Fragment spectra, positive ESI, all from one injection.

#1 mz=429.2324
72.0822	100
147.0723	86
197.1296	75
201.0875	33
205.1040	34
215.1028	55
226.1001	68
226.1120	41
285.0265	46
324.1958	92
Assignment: No confident formula. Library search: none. RT 451 s.

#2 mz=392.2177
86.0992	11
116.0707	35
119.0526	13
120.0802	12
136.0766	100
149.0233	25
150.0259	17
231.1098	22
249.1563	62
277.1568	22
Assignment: Ion C20H30N3O5+, likely [M+H]+ of C20H29N3O5; structure open. RT 446 s.
Fragment ions: 116.0707 C5H10NO2+; 120.0802 C8H10N+; 136.0766 C8H10NO+; 149.0233 C8H5O3+; 277.1568 C15H21N2O3+ loss of C5H9NO2
Possible structures for C20H29N3O5 [M+H]+ (probability): 0.20 Leu-Tyr-Pro, CC(C)CC(N)C(=O)NC(Cc1ccc(O)cc1)C(=O)N1CCCC1C(=O)O; 0.11 Ile-Tyr-Pro, CCC(C)C(N)C(=O)NC(Cc1ccc(O)cc1)C(=O)N1CCCC1C(=O)O; 0.69 not listed

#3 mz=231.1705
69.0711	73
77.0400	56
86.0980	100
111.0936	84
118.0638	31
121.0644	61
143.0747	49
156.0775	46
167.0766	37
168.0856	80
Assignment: Ion formula probably C11H23N2O3+. This scan alone may not settle the call. Much of the strong signal is not assigned to this ion. RT 436 s.

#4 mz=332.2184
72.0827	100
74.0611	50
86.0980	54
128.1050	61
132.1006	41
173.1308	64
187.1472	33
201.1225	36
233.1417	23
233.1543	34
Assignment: Ion formula probably C15H30N3O5+. This scan alone may not settle the call. RT 431 s.

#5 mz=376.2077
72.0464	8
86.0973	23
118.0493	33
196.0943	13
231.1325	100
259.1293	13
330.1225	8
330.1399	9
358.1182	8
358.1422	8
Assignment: Ion C16H30N3O7+, likely [M+H]+ of C16H29N3O7; structure open. RT 440 s.

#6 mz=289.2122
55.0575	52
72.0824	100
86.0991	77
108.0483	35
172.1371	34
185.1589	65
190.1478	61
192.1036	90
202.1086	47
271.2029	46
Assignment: Ion formula probably C14H29N2O4+. This scan alone may not settle the call. Much of the strong signal is not assigned to this ion. RT 450 s.

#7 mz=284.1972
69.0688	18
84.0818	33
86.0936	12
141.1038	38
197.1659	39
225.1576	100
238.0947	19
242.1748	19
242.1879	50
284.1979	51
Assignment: Losses from the precursor: C2H2O to 242.1879. Low-mass fragments fit 84.0818 C5H10N+. Possible markers: 84.0818 (lysine or pipecolate immonium). No confident formula. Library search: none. RT 453 s.

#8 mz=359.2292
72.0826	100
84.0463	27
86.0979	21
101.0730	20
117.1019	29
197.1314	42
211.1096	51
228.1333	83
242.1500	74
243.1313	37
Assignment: Low-mass fragments fit 117.1019 C5H13N2O+. No confident formula. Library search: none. RT 433 s.

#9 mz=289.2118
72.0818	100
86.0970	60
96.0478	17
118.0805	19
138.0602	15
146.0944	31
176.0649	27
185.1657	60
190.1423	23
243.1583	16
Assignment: Ion C14H29N2O4+, likely [M+H]+ of C14H28N2O4; structure open. RT 447 s.
Fragment ions: 72.0818 C4H10N+; 86.0970 C5H12N+; 185.1657 C10H21N2O+ loss of C4H8O3; 243.1583 C13H23O4+ loss of CH6N2

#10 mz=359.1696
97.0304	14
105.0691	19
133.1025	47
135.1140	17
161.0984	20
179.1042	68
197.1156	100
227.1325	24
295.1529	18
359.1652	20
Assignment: Ion formula probably C17H27O8+. This spectrum alone may not be enough to confirm it. RT 450 s.

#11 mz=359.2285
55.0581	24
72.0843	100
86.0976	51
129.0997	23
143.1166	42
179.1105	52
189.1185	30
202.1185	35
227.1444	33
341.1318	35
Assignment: Ion formula probably C16H31N4O5+. RT 445 s.

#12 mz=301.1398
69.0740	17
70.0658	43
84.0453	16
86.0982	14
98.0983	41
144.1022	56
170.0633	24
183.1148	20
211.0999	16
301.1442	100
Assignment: Low-mass fragments fit 84.0453 C4H6NO+, 70.0658 C4H8N+. Possible markers: 84.0453 (glutamate or glutamine fragment), 70.0658 (proline immonium). No confident formula. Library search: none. RT 440 s.

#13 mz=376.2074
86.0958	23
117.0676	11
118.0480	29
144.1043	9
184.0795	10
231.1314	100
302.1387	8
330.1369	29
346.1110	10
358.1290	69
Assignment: Ion formula C16H30N3O7+; adduct and structure open. This scan alone may not settle the call. RT 443 s.

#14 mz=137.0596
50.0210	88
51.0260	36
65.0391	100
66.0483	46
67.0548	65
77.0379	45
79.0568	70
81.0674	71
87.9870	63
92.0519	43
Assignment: Losses from the precursor: C2H4O2 to 77.0379. Low-mass fragments fit 67.0548 C5H7+, 65.0391 C5H5+. No confident formula. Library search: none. RT 451 s.

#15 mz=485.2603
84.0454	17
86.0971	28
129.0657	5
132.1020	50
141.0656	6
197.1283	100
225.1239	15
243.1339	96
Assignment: Ion formula probably C22H37N4O8+. RT 435 s.
Fragment ions: 84.0454 C4H6NO+; 86.0971 C5H12N+; 129.0657 C5H9N2O2+; 132.1020 C6H14NO2+; 141.0656 C6H9N2O2+; 197.1283 C10H17N2O2+; 225.1239 C11H17N2O3+; 243.1339 C11H19N2O4+

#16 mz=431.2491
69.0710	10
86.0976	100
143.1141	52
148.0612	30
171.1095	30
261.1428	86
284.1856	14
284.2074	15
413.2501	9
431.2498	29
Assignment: Low-mass fragments fit 86.0976 C5H12N+, 69.0710 C5H9+. Possible markers: 86.0976 (leucine or isoleucine immonium). No confident formula. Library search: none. RT 442 s.

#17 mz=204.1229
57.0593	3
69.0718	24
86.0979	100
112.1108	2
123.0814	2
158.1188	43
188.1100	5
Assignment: Ion formula C9H18NO4+; adduct and structure open. This ion alone may not settle the call. Much of the strong signal is not assigned to this ion. RT 450 s.

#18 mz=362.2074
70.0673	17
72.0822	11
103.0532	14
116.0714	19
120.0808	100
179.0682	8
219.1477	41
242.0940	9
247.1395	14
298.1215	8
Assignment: [M+H]+ of C19H27N3O4; a weak lead is Phe-Val-Pro, CC(C)C(NC(=O)C(N)Cc1ccccc1)C(=O)N1CCCC1C(=O)O or something close to it. RT 448 s.
Fragment ions: 116.0714 C5H10NO2+; 120.0808 C8H10N+
Possible structures for C19H27N3O4 [M+H]+ (probability): 0.61 Phe-Val-Pro, CC(C)C(NC(=O)C(N)Cc1ccccc1)C(=O)N1CCCC1C(=O)O; 0.39 not listed

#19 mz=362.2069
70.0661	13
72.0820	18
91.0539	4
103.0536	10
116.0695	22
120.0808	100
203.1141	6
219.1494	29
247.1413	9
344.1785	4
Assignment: [M+H]+ of C19H27N3O4; a weak lead is Phe-Val-Pro, CC(C)C(NC(=O)C(N)Cc1ccccc1)C(=O)N1CCCC1C(=O)O or something close to it. RT 453 s.
Fragment ions: 70.0661 C4H8N+; 72.0820 C4H10N+; 103.0536 C8H7+; 120.0808 C8H10N+; 219.1494 C13H19N2O+ loss of C6H9NO3
Possible structures for C19H27N3O4 [M+H]+ (probability): 0.62 Phe-Val-Pro, CC(C)C(NC(=O)C(N)Cc1ccccc1)C(=O)N1CCCC1C(=O)O; 0.38 not listed

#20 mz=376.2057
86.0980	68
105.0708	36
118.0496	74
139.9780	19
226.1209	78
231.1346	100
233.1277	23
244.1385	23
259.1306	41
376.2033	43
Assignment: Ion C16H30N3O7+, likely [M+H]+ of C16H29N3O7; structure open. This scan alone may not settle the call. RT 436 s.
Fragment ions: 105.0708 C8H9+; 118.0496 C4H8NO3+; 226.1209 C12H18O4+•; 231.1346 C10H19N2O4+ loss of C6H11NO3; 233.1277 C13H17N2O2+ loss of C3H13NO5; 259.1306 C11H19N2O5+ loss of C5H11NO2

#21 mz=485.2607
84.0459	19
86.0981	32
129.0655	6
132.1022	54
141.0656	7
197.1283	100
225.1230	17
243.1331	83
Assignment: Ion formula probably C22H37N4O8+. RT 432 s.
Fragment ions: 129.0655 C5H9N2O2+; 132.1022 C6H14NO2+; 141.0656 C6H9N2O2+; 197.1283 C10H17N2O2+; 225.1230 C11H17N2O3+; 243.1331 C11H19N2O4+

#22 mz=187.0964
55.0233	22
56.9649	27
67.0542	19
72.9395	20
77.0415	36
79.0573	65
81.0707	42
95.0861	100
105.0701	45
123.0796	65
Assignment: Ion formula C9H15O4+; adduct and structure open. This scan alone may not settle the call. Much of the strong signal is not assigned to this ion. RT 438 s.

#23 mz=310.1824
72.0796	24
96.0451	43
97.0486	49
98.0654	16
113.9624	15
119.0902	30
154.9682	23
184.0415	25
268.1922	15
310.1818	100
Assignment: Low-mass fragments fit 96.0451 C5H6NO+. No confident formula. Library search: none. RT 435 s.

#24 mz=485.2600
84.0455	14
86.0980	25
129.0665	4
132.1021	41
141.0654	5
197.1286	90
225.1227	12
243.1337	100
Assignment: Ion formula probably C22H37N4O8+. RT 436 s.
Fragment ions: 84.0455 C4H6NO+; 129.0665 C5H9N2O2+; 132.1021 C6H14NO2+; 141.0654 C6H9N2O2+; 197.1286 C10H17N2O2+; 225.1227 C11H17N2O3+; 243.1337 C11H19N2O4+

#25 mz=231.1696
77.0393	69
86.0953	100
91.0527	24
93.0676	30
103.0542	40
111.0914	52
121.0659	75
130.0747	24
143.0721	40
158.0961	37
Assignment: Ion formula C11H23N2O3+; adduct and structure open. Class: Carboxylic acids and derivatives. This scan alone may not settle the call. RT 439 s.
Fragment ions: 77.0393 C6H5+ loss of C5H18N2O3; 103.0542 C8H7+ loss of C3H16N2O3; 111.0914 C6H11N2+ loss of C5H12O3; 121.0659 C8H9O+ loss of C3H14N2O2

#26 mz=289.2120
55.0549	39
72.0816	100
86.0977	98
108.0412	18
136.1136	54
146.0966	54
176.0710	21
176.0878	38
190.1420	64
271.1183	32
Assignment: Ion C14H29N2O4+, likely [M+H]+ of C14H28N2O4; structure open. RT 449 s.
Fragment ions: 55.0549 C4H7+; 72.0816 C4H10N+; 86.0977 C5H12N+; 136.1136 C9H14N+ loss of C5H15NO4; 146.0966 C10H12N+ loss of C4H17NO4

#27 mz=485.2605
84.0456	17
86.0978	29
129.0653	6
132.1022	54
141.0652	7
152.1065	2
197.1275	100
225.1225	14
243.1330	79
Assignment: Ion formula probably C22H37N4O8+. RT 433 s.
Fragment ions: 84.0456 C4H6NO+; 86.0978 C5H12N+; 129.0653 C5H9N2O2+; 132.1022 C6H14NO2+; 141.0652 C6H9N2O2+; 225.1225 C11H17N2O3+; 243.1330 C11H19N2O4+

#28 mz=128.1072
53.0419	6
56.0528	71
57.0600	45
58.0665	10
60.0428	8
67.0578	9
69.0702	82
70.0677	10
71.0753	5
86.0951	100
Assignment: Ion formula probably C7H14NO+. May be an in-source fragment. RT 433 s.

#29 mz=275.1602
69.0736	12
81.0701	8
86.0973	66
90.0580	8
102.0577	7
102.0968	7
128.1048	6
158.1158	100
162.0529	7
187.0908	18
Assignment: Low-mass fragments fit 86.0973 C5H12N+, 81.0701 C6H9+. Possible markers: 86.0973 (leucine or isoleucine immonium). No confident formula. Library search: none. RT 436 s.

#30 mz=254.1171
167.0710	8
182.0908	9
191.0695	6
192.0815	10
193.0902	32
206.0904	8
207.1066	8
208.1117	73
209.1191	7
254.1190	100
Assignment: Ion formula probably C16H16NO2+. This spectrum alone may not be enough to confirm it. RT 454 s.
Fragment ions: 192.0815 C14H10N+ loss of C2H6O2; 193.0902 C14H11N+•; 208.1117 C15H14N+ loss of CH2O2; 254.1190 C16H16NO2+ (precursor)

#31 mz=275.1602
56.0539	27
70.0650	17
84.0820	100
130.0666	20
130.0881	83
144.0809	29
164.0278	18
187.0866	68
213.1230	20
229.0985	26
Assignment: Ion C12H23N2O5+, likely [M+H]+ of C12H22N2O5; structure open. This scan alone may not settle the call. RT 450 s.
Fragment ions: 70.0650 C4H8N+; 84.0820 C5H10N+ loss of C7H13NO5; 130.0666 C9H8N+ loss of C3H15NO5; 144.0809 C10H10N+ loss of C2H13NO5; 187.0866 C11H11N2O+ loss of CH12O4; 213.1230 C10H17N2O3+ loss of C2H6O2
Possible structures for C12H22N2O5 [M+H]+ (probability): 0.12 CCC(C)C(NC(=O)C(C)O)C(=O)NC(C)C(=O)O (in silico); 0.88 not listed

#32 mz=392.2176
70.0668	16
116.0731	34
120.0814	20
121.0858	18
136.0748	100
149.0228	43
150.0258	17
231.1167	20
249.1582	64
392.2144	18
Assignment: Ion formula C20H30N3O5+; adduct and structure open. RT 444 s.
Fragment ions: 120.0814 C8H10N+; 121.0858 C5H13O3+; 149.0228 C8H5O3+; 231.1167 C18H15+ loss of C2H15N3O5; 392.2144 C20H30N3O5+ (precursor)

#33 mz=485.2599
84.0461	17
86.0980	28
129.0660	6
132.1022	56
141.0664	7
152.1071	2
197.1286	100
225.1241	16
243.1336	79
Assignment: Ion formula probably C22H37N4O8+. Class: Carboxylic acids and derivatives. RT 432 s.
Fragment ions: 129.0660 C5H9N2O2+; 132.1022 C6H14NO2+; 141.0664 C6H9N2O2+; 197.1286 C10H17N2O2+; 225.1241 C11H17N2O3+; 243.1336 C11H19N2O4+

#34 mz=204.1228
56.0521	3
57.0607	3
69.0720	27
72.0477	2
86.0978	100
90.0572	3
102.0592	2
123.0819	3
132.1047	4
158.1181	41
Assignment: Ion formula C9H18NO4+; adduct and structure open. This ion alone may not settle the call. RT 449 s.

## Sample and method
Source given for the study: vinegar
Mass spectrometer: Agilent 5977B,  TripleTOF5600
Material: commercial vinegar
Project: Comprehensive Metabolomic Comparison of Five Cereal Vinegars Using Non-Targeted and Chemical Isotope Labeling LC-MS Analysis
Tags: GC-MS, LC-MS
